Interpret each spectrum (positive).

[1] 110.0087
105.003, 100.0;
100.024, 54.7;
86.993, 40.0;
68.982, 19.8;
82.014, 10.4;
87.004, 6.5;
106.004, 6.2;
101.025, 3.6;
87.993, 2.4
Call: Probably not a sample metabolite as such: magnesium adduct ion, MgC3H4NO2+. It comes off at 0.2 min.

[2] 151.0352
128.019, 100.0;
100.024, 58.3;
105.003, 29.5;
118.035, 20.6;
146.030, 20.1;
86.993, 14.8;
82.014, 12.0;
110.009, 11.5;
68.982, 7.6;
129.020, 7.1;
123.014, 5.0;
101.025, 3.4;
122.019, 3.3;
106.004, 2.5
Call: Probably not a sample metabolite as such: magnesium adduct ion, MgC5H7N2O2+. It comes off at 0.2 min.

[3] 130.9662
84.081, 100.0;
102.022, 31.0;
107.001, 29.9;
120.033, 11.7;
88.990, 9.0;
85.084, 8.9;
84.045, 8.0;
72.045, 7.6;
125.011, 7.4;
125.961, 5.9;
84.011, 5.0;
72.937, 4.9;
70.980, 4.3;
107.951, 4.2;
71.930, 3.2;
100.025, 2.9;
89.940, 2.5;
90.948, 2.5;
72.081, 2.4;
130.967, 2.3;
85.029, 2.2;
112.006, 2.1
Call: Probably not a sample metabolite as such: iron adduct ion, FeC2H5NO2+. A better scan would help confirm this. It comes off at 0.2 min.

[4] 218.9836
218.984, 100.0 = C7H4N2NaO3S+ precursor;
190.989, 17.8 = C6H4N2NaO2S+ (CO lost);
156.975, 11.9;
200.973, 11.8;
174.985, 9.0;
84.081, 5.8;
216.948, 3.6;
84.960, 3.2;
191.990, 3.1;
162.994, 2.5 = C5H4N2NaOS+ (C2O2 lost);
134.999, 2.3 = C4H4N2NaS+ (C3O3 lost);
147.014, 1.9;
157.975, 1.6;
153.010, 1.5;
172.952, 1.5;
159.050, 1.2;
201.975, 1.1;
207.943, 1.1;
129.102, 1.0;
194.982, 1.0;
194.972, 0.9;
57.964, 0.8
Call: Ion formula probably C7H4N2NaO3S+. It comes off at 0.2 min.

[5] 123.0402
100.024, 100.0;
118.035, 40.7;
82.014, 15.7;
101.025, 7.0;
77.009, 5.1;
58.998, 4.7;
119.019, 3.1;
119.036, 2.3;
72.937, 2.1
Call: Probably not a sample metabolite as such: magnesium adduct ion, MgC4H7N2O+. It comes off at 0.2 min.

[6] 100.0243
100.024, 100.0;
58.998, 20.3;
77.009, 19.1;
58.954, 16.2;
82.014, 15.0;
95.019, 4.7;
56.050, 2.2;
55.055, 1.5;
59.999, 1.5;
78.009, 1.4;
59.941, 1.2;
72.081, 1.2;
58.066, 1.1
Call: Probably not a sample metabolite as such: magnesium adduct ion, MgC2H6NO2+. It comes off at 0.2 min.

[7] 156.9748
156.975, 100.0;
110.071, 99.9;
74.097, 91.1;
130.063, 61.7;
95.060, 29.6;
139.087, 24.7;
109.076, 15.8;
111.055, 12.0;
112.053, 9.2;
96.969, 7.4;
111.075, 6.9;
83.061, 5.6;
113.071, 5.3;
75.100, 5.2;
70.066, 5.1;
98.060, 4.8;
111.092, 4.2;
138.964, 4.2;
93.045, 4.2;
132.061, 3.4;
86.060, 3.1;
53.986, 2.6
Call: Formula: undetermined. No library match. It comes off at 0.3 min.

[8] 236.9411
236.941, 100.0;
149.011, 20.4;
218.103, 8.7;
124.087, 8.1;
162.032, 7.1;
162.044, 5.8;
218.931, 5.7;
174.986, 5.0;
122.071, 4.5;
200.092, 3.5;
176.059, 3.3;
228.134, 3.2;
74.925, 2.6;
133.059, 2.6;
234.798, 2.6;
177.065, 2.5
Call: Reads as inorganic or metal-containing ion. A better scan would help confirm this. It comes off at 0.3 min.

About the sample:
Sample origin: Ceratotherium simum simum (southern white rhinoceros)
Mass spectrometer: Q Exactive
Preparation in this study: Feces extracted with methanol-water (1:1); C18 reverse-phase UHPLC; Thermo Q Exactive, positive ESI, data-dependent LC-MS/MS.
This injection: health: healthy; material: feces; method: C18 reverse phase, positive ESI, Q Exactive; extract: methanol-water (1:1); latitude and longitude as deposited: 32.88 N, 117.23 W; sex: female; setting: zoo
Data set: SD Zoo - Rhino fecal samples 2019
